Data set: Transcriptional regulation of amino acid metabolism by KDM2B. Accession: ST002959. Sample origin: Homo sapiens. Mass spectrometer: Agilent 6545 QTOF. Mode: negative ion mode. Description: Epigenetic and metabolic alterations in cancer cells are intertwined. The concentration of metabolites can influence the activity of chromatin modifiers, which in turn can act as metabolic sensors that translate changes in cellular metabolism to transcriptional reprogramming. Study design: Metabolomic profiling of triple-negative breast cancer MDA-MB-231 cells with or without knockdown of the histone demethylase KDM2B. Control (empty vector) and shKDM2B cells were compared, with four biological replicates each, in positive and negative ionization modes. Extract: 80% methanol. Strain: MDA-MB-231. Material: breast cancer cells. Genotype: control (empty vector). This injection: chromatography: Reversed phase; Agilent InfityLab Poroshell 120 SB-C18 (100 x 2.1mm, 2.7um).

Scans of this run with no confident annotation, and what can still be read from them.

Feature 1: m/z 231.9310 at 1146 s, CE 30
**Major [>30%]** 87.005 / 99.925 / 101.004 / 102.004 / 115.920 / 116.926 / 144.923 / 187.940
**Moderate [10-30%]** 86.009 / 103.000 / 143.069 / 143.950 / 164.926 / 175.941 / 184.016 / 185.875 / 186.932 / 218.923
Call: Reads as inorganic or metal-containing ion. The spectrum may be mixed.

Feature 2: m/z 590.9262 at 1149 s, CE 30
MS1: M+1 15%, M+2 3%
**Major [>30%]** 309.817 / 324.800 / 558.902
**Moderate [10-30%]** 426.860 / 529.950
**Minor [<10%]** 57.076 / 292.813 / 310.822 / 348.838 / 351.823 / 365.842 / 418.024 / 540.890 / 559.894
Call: Reads as inorganic or metal-containing ion.

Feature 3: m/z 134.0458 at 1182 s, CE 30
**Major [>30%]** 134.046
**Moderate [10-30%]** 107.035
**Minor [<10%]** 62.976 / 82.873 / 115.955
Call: Ion formula probably C4H8NO4-.

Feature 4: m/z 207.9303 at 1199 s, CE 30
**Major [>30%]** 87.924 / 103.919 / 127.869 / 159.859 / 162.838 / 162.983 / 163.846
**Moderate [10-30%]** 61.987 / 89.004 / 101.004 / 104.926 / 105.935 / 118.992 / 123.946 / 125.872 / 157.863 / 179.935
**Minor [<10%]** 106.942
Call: Reads as inorganic or metal-containing ion.

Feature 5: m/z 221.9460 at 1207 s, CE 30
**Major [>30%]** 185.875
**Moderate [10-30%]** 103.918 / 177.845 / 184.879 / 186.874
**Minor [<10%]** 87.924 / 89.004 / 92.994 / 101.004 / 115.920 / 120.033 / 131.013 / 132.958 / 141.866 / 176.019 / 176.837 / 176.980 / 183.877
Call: Reads as inorganic or metal-containing ion.

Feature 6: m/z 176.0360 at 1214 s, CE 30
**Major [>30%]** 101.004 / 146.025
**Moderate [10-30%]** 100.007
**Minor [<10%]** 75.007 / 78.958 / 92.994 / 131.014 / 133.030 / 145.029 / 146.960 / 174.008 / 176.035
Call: Mass differences fit CH2O to 146.025, C2H5NO2 to 101.004.

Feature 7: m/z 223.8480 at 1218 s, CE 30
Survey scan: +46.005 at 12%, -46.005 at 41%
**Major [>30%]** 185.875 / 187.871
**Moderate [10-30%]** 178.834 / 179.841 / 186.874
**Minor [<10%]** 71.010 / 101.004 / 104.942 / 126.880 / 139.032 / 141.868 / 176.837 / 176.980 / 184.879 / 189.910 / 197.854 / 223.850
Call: Reads as inorganic or metal-containing ion.

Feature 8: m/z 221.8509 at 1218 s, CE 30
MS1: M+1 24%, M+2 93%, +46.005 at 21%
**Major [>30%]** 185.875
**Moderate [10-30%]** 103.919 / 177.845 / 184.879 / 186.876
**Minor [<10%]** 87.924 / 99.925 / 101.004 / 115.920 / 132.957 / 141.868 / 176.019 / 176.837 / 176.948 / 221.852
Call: Reads as inorganic or metal-containing ion.
